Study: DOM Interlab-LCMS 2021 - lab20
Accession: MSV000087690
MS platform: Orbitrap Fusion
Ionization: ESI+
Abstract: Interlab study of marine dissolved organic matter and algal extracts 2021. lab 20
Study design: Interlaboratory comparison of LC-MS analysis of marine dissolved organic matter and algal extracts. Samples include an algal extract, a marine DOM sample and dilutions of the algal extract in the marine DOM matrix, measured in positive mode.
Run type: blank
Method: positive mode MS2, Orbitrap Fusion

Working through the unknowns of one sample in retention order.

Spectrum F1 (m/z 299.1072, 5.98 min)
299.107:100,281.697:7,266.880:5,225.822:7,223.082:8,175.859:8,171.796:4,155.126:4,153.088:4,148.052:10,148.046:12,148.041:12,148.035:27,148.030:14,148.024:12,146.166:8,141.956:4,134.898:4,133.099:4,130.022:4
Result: Ion formula C12H20NaO7+; adduct and structure open. Another ion of the same compound would help confirm this.

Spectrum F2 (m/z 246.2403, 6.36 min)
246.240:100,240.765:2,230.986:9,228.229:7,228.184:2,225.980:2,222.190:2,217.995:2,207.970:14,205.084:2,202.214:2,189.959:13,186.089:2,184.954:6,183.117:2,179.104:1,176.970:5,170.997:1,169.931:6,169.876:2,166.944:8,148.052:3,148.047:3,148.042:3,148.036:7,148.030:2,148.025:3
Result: Ion C14H32NO2+, likely [M+H]+ of C14H31NO2; structure open.

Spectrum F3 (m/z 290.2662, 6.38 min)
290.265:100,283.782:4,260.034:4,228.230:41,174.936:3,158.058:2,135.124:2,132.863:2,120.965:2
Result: Ion formula probably C16H36NO3+.
Peak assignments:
- 228.230 C14H30NO+
- 290.265 C16H36NO3+ precursor

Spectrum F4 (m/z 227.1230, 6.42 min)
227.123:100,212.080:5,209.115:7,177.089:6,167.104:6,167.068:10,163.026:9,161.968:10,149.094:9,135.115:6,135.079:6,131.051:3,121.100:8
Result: Ion formula probably C10H20NaO4+. Another ion of the same compound would help confirm this.

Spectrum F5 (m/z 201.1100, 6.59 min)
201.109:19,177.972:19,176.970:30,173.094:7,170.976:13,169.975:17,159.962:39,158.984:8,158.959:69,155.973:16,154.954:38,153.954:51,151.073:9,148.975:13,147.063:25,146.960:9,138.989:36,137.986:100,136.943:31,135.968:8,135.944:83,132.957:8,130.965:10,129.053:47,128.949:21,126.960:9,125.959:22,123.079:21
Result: Ion C10H17O4+, likely [M+H]+ of C10H16O4; structure open. Some main peaks are unassigned, so the spectrum may be mixed.

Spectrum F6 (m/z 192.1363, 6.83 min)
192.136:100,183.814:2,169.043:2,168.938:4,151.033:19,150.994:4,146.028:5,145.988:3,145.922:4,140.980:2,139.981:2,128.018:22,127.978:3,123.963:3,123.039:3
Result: Ion formula probably C12H18NO+.

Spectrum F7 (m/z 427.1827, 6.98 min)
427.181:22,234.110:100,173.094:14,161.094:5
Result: Ion formula probably C23H27N2O6+.
Peak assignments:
- 161.094 C11H13O+
- 173.094 C12H13O+
- 234.110 C13H16NO3+
- 427.181 C23H27N2O6+ precursor

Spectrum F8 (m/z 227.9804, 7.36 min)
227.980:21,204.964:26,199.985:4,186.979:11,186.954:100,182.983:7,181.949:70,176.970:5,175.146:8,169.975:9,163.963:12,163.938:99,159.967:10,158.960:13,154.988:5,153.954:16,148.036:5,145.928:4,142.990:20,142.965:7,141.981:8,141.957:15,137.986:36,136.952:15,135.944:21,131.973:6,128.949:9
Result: Reads as inorganic or metal-containing ion.
